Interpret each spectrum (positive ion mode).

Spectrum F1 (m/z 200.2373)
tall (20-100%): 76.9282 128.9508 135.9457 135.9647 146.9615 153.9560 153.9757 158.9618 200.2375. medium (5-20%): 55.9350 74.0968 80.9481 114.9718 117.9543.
Best ion formula, uncertain: C13H30N+. Some main peaks are unassigned, so the spectrum may be mixed. Observed at 220 s.

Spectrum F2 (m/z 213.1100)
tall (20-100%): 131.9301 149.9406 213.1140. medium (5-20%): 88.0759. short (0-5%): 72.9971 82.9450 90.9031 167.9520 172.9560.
Reads as inorganic or metal-containing ion. Observed at 219 s.

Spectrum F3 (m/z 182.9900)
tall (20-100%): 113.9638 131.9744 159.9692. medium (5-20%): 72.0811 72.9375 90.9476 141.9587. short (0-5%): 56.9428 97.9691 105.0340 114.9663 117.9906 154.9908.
Reads as inorganic or metal-containing ion. Observed at 221 s.

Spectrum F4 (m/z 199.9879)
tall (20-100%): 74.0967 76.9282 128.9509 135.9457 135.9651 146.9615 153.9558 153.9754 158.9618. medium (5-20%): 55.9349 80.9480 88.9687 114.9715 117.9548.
Reads as inorganic or metal-containing ion. Observed at 222 s.

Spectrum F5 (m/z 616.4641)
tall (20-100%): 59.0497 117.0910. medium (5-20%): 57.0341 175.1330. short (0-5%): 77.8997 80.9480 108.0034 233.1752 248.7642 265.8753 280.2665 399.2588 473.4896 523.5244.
[M+NH4]+ of C30H62O11, probably PPG (10), CC(O)COC(C)COC(C)COC(C)COC(C)COC(C)COC(C)COC(C)COC(C)COC(C)CO. Likely class: Organooxygen compounds. Observed at 221 s.
Ranked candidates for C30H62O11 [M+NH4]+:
PPG (10), CC(O)COC(C)COC(C)COC(C)COC(C)COC(C)COC(C)COC(C)COC(C)COC(C)CO, p=0.80
CC(O)COC(C)COC(C)COC(C)COC(C)COCC(C)OCC(C)OCC(C)OCC(C)OCC(C)O, p=0.06
something else, p=0.14
Assigned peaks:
m/z 57.0341 C3H5O+
m/z 59.0497 C3H7O+
m/z 117.0910 C6H13O2+
m/z 175.1330 C9H19O3+

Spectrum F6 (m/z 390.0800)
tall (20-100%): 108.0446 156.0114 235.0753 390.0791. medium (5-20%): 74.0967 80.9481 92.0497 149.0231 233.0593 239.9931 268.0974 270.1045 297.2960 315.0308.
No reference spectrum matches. No formula scored well. By mass alone: 108.0446 C6H6NO+, 92.0497 C6H6N+, 74.0967 C4H12N+. Observed at 224 s.

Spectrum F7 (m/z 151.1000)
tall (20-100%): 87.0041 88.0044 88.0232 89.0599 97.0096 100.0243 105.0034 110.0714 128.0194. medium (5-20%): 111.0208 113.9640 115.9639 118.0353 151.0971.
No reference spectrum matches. No formula scored well. Observed at 219 s.

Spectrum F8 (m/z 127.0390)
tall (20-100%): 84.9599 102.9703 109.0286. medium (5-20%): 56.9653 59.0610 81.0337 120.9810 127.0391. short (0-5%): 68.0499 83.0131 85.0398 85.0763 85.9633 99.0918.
Best ion formula, uncertain: C6H7O3+. Some main peaks are unassigned, so the spectrum may be mixed. Observed at 218 s.

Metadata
Acquired on: Q Exactive
Preparation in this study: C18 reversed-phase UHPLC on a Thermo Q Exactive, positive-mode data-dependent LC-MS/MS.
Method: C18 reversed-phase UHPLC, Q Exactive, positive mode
Run type: standard
Material: standard mix
Project: EMP 500 Metabolomics
